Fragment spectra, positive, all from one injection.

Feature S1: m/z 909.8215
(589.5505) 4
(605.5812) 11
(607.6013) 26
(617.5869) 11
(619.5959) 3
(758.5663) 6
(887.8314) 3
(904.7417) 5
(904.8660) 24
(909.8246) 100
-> Best ion formula, uncertain: C58H110NaO5+. RT = 11.4 min.
Peak assignments: 605.5812 = C38H78NaO3+ | 607.6013 = C40H79O3+ | 619.5959 = C39H80NaO3+ | 909.8246 = C58H110NaO5+ (precursor)

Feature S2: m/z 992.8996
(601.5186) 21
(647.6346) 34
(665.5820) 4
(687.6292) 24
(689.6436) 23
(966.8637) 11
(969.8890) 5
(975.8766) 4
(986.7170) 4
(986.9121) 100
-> Best ion formula, uncertain: C65H118NO5+. RT = 11.5 min

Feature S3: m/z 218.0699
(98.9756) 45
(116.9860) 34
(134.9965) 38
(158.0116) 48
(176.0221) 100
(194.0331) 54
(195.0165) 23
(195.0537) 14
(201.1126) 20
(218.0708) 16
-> Probably not a sample metabolite as such: calcium adduct ion, CaC7H16NO4+. RT = 11.9 min

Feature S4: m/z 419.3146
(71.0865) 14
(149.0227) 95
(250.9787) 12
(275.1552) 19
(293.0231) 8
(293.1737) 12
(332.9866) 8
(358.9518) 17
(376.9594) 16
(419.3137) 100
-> Best ion formula, uncertain: C26H43O4+. The call may need more than this one scan. RT = 12.8 min.
Peak assignments: 71.0865 = C5H11+ | 149.0227 = C8H5O3+ | 293.1737 = C17H25O4+ | 419.3137 = C26H43O4+ (precursor)
Ranked candidates for C26H42O4 [M+H]+: Diisononyl phthalate, CC(C)CCCCCCOC(=O)c1ccccc1C(=O)OCCCCCCC(C)C: 0.21 | Bis(3,5,5-trimethylhexyl) phthalate, CC(CCOC(=O)c1ccccc1C(=O)OCCC(C)CC(C)(C)C)CC(C)(C)C: 0.03 | something else: 0.76

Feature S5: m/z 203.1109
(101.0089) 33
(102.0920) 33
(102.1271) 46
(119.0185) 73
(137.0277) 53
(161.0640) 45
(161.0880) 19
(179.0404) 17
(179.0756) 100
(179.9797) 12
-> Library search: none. No confident formula. Precursor loses C3H6 to 161.0640. RT = 14.9 min

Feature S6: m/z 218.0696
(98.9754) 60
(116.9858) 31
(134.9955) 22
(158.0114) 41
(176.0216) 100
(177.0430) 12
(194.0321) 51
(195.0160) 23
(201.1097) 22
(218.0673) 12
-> Probably not a sample metabolite as such: calcium adduct ion, CaC7H16NO4+. RT = 16.1 min

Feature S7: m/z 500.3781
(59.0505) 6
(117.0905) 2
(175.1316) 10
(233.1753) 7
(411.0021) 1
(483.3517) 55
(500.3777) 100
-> [M+NH4]+ of C24H50O9; a weak lead is PPG (8), CC(O)COC(C)COC(C)COC(C)COC(C)COC(C)COC(C)COC(C)CO or something close to it. Likely class: Organooxygen compounds. RT = 17.8 min.
Peak assignments: 175.1316 = C9H19O3+ | 233.1753 = C12H25O4+ | 483.3517 = C24H51O9+ loss of NH3 | 500.3777 = C24H54NO9+ (precursor)
Ranked candidates for C24H50O9 [M+NH4]+: PPG (8), CC(O)COC(C)COC(C)COC(C)COC(C)COC(C)COC(C)COC(C)CO: 0.10 | CC(O)COC(C)COC(C)COC(C)COCC(C)OCC(C)OCC(C)OCC(C)O: 0.07 | OCCCOCCCOCCCOCCCOCCCOCCCOCCCOCCCO: 0.06 | something else: 0.77

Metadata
Sample origin: Mus musculus
Run details: material: plasma; time: 10 months; treatment: maternal control diet plus BPA
Dataset: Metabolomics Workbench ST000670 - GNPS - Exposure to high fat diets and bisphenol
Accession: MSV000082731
